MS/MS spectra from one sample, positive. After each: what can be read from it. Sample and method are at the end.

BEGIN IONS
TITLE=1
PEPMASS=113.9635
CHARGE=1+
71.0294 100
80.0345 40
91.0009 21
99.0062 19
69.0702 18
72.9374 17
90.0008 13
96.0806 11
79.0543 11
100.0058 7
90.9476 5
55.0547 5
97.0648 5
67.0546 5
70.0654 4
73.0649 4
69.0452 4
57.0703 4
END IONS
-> Reads as iron adduct ion (FeC2H4NO+). This scan alone may not settle the call. Confidence 0.95. RT = 8.1 min

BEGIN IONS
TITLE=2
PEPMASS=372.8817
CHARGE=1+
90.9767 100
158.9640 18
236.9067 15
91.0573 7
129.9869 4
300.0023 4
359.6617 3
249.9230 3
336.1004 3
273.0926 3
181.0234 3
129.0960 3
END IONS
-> Likely inorganic or metal-containing ion. Confidence 0.80. RT = 8.1 min

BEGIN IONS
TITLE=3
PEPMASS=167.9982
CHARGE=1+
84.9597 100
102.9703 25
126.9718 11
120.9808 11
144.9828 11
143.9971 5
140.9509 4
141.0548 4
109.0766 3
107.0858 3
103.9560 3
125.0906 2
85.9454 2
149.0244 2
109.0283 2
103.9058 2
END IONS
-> Likely inorganic or metal-containing ion. Confidence 0.80. RT = 8.1 min

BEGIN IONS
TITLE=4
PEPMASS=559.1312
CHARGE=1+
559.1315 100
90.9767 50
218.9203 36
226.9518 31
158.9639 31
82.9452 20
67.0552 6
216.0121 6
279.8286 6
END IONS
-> No annotation. RT = 8.1 min

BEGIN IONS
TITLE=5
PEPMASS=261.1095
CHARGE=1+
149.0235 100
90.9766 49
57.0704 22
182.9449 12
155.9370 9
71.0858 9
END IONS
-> Ion formula probably C13H18NaO4+. Confidence 0.68. RT = 8.1 min.
Candidates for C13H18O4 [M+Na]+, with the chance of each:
  butyl 3,4-dimethoxybenzoate, CCCCOC(=O)c1ccc(OC)c(OC)c1 0.11
  Ethyl 3-(3,4-dimethoxyphenyl)propionate, CCOC(=O)CCc1ccc(OC)c(OC)c1 0.03
  not listed 0.86
Assigned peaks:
  m/z 57.0704 C4H9+
  m/z 71.0858 C5H11+
  m/z 149.0235 C8H5O3+

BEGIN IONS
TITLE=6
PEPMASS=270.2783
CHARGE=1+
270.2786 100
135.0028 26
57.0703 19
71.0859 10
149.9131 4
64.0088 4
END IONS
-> The ion is C17H36NO+. RT = 8.1 min

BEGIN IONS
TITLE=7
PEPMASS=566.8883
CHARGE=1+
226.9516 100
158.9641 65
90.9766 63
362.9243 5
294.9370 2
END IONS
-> Likely inorganic or metal-containing ion. Confidence 0.80. RT = 8.2 min

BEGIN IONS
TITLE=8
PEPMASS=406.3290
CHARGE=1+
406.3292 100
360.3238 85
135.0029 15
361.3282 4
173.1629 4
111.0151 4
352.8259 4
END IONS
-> Ion formula probably C23H45NNaO3+. This scan alone may not settle the call. Confidence 0.90. RT = 8.2 min.
Candidates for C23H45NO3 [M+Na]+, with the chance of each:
  Serinolamide A, CCCCCCCCCCCCCC=CCCC(=O)N(C)C(CO)COC 0.21
  11-(dodecanoylamino)undecanoic acid, CCCCCCCCCCCC(=O)NCCCCCCCCCCC(=O)O 0.04
  not listed 0.75
Assigned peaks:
  m/z 360.3238 C22H43NNaO+
  m/z 406.3292 C23H45NNaO3+ precursor

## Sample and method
Acquired on: Q Exactive
Study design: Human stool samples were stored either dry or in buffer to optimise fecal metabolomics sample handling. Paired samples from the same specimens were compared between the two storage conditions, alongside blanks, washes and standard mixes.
This injection: method: C18 RP UHPLC positive, Q Exactive; run type: blank
Project: Neurogerm Core buffer-stored samples.
